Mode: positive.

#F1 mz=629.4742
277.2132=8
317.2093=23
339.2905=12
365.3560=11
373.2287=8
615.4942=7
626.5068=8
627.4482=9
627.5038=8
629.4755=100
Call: Ion formula probably C37H66NaO6+. This scan alone may not settle the call. Retention time: 655 s.

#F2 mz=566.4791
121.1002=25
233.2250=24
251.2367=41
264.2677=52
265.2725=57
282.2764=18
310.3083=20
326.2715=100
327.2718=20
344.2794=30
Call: Ion formula probably C34H64NO5+. Retention time: 656 s.

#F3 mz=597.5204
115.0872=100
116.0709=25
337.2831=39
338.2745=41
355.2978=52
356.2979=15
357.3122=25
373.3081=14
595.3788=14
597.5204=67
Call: C35H69N2O5+; most likely C35H68N2O5 as [M+H]+. No structure assigned. This scan alone may not settle the call. (p = 0.78). Retention time: 656 s.
Peaks: 597.5204: C35H69N2O5+ precursor | 373.3081: C20H41N2O4+ | 357.3122: C20H41N2O3+ | 355.2978: C20H39N2O3+ | 116.0709: C5H10NO2+ | 115.0872: C5H11N2O+
Chance of each structure for C35H68N2O5 [M+H]+: CCCCCCCCCCCCCC(=O)OC(CCCCCCCCCCCCC)CC(=O)NC(CCCN)C(=O)O (in silico): 5% | NAOrn 14:0/16:0, CCCCCCCCCCCCCC(=O)OC(CCCCCCCC)CCCCCCC(=O)NC(CCCN)C(=O)O: 3% | CCCCCCCCCCCCCC(=O)OC(CCCCCCC)CCCCCCCC(=O)NC(CCCN)C(=O)O (in silico): 3% | other: 89%

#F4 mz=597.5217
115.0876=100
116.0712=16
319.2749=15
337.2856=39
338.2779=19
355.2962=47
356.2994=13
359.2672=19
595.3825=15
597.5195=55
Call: Tentatively 5-amino-2-(9-undecanoyloxynonadecanoylamino)pentanoic acid, CCCCCCCCCCC(=O)OC(CCCCCCCCCC)CCCCCCCC(=O)NC(CCCN)C(=O)O or a related isomer (C35H68N2O5, [M+H]+). Likely class: Carboxylic acids and derivatives. (p = 0.52). Retention time: 658 s.
Peaks: 597.5195: C35H69N2O5+ precursor | 355.2962: C20H39N2O3+ | 337.2856: C20H37N2O2+ | 319.2749: C20H35N2O+ | 116.0712: C5H10NO2+ | 115.0876: C5H11N2O+

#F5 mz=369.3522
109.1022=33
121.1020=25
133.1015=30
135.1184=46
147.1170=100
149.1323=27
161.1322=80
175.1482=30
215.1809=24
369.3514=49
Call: [M+H-H2O]+ of C27H46O; best candidate, uncertain: Cholesterol, CC(C)CCCC(C)C1CCC2C3CC=C4CC(O)CCC4(C)C3CCC12C. Likely class: Steroids and steroid derivatives. (p = 0.59). Retention time: 659 s.
Peaks: 369.3514: C27H45+ precursor | 215.1809: C16H23+ | 175.1482: C13H19+ | 161.1322: C12H17+ | 149.1323: C11H17+ | 147.1170: C11H15+ | 133.1015: C10H13+ | 121.1020: C9H13+ | 109.1022: C8H13+
Chance of each structure for C27H46O [M+H-H2O]+: Cholesterol, CC(C)CCCC(C)C1CCC2C3CC=C4CC(O)CCC4(C)C3CCC12C: 59% | other: 41%

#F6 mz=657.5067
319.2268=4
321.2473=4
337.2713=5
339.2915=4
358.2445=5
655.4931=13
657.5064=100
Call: The ion is C39H70NaO6+. This scan alone may not settle the call. Retention time: 660 s.

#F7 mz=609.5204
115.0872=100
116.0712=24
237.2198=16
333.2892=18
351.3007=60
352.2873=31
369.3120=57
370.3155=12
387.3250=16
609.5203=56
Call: C36H69N2O5+; most likely C36H68N2O5 as [M+H]+. No structure assigned. Likely class: Carboxylic acids and derivatives. (p = 0.97). Retention time: 667 s.
Peaks: 609.5203: C36H69N2O5+ precursor | 369.3120: C21H41N2O3+ | 351.3007: C21H39N2O2+ | 116.0712: C5H10NO2+ | 115.0872: C5H11N2O+
Chance of each structure for C36H68N2O5 [M+H]+: CCCCCC=CCCCCCCCC(=O)OC(CCCCCCCC)CCCCCCC(=O)NC(CCCN)C(=O)O: 10% | other: 90%

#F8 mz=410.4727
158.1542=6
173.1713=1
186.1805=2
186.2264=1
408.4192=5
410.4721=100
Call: Ion formula probably C28H60N+. Retention time: 668 s.

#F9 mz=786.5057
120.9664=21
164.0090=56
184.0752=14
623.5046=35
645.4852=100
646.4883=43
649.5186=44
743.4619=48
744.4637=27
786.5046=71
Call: The ion is C43H74NNaO8P+. Retention time: 668 s.

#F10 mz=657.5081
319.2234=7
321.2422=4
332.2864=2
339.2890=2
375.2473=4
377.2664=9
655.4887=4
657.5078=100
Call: The ion is C39H70NaO6+. This scan alone may not settle the call. Retention time: 668 s.

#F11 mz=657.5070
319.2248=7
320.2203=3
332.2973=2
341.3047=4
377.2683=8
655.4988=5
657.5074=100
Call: Ion formula probably C39H70NaO6+. Retention time: 669 s.
Peaks: 657.5074: C39H70NaO6+ precursor | 377.2683: C21H38NaO4+ | 319.2248: C18H32NaO3+

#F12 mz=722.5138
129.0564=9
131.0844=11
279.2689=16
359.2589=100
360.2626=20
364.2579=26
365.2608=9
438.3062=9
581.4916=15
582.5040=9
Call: The ion is C41H73NO7P+. Likely class: Glycerophospholipids. This scan alone may not settle the call. (p = 0.95). Retention time: 670 s.
Peaks: 582.5040: C35H69NO3P+ | 359.2589: C23H35O3+ | 279.2689: C19H35O+

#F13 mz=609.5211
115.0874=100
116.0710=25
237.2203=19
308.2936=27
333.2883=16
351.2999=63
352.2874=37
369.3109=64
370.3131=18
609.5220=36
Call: C36H69N2O5+; most likely C36H68N2O5 as [M+H]+. No structure assigned. Retention time: 674 s.

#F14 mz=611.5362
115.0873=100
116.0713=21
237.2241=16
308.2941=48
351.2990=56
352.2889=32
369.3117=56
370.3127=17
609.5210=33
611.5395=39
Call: Ion formula probably C36H71N2O5+. This spectrum alone may not be enough to confirm it. Retention time: 675 s.

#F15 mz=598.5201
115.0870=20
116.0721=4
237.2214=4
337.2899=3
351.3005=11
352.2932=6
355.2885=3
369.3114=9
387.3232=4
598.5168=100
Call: The ion is C37H69NNaO3+. Another ion of the same compound would help confirm this. Retention time: 687 s.

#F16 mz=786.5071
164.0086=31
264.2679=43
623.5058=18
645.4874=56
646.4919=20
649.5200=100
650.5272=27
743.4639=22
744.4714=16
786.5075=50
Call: Ion formula probably C43H74NNaO8P+. Likely class: Glycerophospholipids. (p = 0.74). Retention time: 699 s.
Peaks: 786.5075: C43H74NNaO8P+ precursor | 744.4714: C41H70NaO8P+• | 743.4639: C41H69NaO8P+ | 649.5200: C41H70NaO4+ | 623.5058: C41H67O4+ | 264.2679: C16H35NNa+ | 164.0086: C2H8NNaO4P+

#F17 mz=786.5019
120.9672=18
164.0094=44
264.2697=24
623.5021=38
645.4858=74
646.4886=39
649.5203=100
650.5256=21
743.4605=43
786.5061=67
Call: Ion formula probably C43H74NNaO8P+. Likely class: Glycerophospholipids. (p = 0.74). Retention time: 701 s.
Peaks: 786.5061: C43H74NNaO8P+ precursor | 649.5203: C41H70NaO4+ | 264.2697: C18H34N+ | 164.0094: C2H8NNaO4P+

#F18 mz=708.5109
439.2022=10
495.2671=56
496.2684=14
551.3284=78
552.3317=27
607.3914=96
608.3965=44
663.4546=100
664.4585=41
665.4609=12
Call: Mass differences fit C2H7N to 663.4546. Ranked ion formulas (unconfirmed): C46H66N3O3+ (score 0.14, explains 53%). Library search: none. Retention time: 705 s.

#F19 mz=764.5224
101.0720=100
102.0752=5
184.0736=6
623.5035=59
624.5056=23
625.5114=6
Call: The ion is C43H75NO8P+. Retention time: 705 s.

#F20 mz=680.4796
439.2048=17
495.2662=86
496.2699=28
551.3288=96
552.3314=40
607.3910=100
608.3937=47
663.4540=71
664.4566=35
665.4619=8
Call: [M+NH4]+ of C42H63O4P, probably Tris(2,4-di-tert-butylphenyl)phosphate, CC(C)(C)c1ccc(OP(=O)(Oc2ccc(C(C)(C)C)cc2C(C)(C)C)Oc2ccc(C(C)(C)C)cc2C(C)(C)C)c(C(C)(C)C)c1. Likely class: Organic phosphoric acids and derivatives. (p = 0.75). Retention time: 708 s.
Peaks: 663.4540: C42H64O4P+ | 607.3910: C38H56O4P+ | 551.3288: C34H48O4P+ | 495.2662: C30H40O4P+ | 439.2048: C26H32O4P+
Chance of each structure for C42H63O4P [M+NH4]+: Tris(2,4-di-tert-butylphenyl)phosphate, CC(C)(C)c1ccc(OP(=O)(Oc2ccc(C(C)(C)C)cc2C(C)(C)C)Oc2ccc(C(C)(C)C)cc2C(C)(C)C)c(C(C)(C)C)c1: 75% | other: 25%

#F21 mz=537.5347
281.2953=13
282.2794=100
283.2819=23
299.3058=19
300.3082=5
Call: Tentatively N-[2-(hexadecanoylamino)ethyl]hexadecanamide, CCCCCCCCCCCCCCCC(=O)NCCNC(=O)CCCCCCCCCCCCCCC or a related isomer (C34H68N2O2, [M+H]+). Likely class: Fatty Acyls. (p = 0.68). Retention time: 718 s.
Peaks: 299.3058: C18H39N2O+ | 282.2794: C18H36NO+ | 281.2953: C18H37N2+
Chance of each structure for C34H68N2O2 [M+H]+: N-[2-(hexadecanoylamino)ethyl]hexadecanamide, CCCCCCCCCCCCCCCC(=O)NCCNC(=O)CCCCCCCCCCCCCCC: 68% | other: 32%

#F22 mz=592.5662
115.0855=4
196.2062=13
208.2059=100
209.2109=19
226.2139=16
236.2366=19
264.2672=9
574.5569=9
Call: A weak lead: Cer 38:2;O2, C38H73NO3, [M+H]+. This scan alone may not settle the call. (p = 0.59). Retention time: 728 s.
Peaks: 574.5569: C38H72NO2+ | 208.2059: C14H26N+ | 196.2062: C13H26N+

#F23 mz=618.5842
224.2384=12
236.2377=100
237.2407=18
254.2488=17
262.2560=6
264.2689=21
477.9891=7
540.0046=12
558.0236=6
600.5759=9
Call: Ranked ion formulas (unconfirmed): C40H76NO3+ (score 0.78, explains 41%). Top candidate: [M+H]+ of C40H75NO3. Under C40H76NO3+: peaks explained: 264.2689 C18H34N+, 254.2488 C16H32NO+, 236.2377 C16H30N+, 224.2384 C15H30N+. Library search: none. Retention time: 729 s.

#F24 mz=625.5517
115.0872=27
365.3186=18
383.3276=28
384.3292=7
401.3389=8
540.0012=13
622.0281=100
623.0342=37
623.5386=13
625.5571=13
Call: The ion is C37H73N2O5+. Much of the strong signal is not assigned to this ion. Retention time: 735 s.

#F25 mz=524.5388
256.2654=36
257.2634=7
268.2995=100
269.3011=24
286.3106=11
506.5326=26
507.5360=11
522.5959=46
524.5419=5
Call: C34H70NO2+; most likely C34H69NO2 as [M+H]+. No structure assigned. Retention time: 738 s.

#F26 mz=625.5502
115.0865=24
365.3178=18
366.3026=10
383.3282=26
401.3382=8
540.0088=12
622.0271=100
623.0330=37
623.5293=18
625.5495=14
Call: The ion is C37H73N2O5+. Much of the strong signal is not assigned to this ion. Retention time: 740 s.

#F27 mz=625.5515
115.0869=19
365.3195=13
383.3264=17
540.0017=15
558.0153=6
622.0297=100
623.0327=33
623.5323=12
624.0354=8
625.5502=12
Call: The ion is C37H73N2O5+. Much of the strong signal is not assigned to this ion. Retention time: 741 s.

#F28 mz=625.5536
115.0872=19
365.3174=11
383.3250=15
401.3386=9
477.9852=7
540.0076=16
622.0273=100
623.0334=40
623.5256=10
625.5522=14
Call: The ion is C37H73N2O5+. Much of the strong signal is not assigned to this ion. Retention time: 744 s.

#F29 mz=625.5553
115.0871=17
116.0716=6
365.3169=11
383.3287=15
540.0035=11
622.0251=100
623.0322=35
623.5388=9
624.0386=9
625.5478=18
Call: The ion is C37H73N2O5+. Much of the strong signal is not assigned to this ion. Retention time: 747 s.

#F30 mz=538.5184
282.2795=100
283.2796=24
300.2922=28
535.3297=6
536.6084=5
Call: A weak lead: Cer 34:1;O2, C34H67NO3, [M+H]+. (p = 0.50). Retention time: 748 s.
Peaks: 282.2795: C18H36NO+

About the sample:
Source given for the study: food metagenome
Instrument: maXis
Study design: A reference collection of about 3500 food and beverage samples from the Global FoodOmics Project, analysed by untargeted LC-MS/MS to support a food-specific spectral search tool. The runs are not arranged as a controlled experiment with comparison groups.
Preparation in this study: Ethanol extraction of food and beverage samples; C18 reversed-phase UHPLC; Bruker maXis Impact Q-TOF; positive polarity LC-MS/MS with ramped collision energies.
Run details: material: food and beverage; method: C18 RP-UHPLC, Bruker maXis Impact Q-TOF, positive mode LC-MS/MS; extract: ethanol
Title: Global Foodomics dataset 3500
Repository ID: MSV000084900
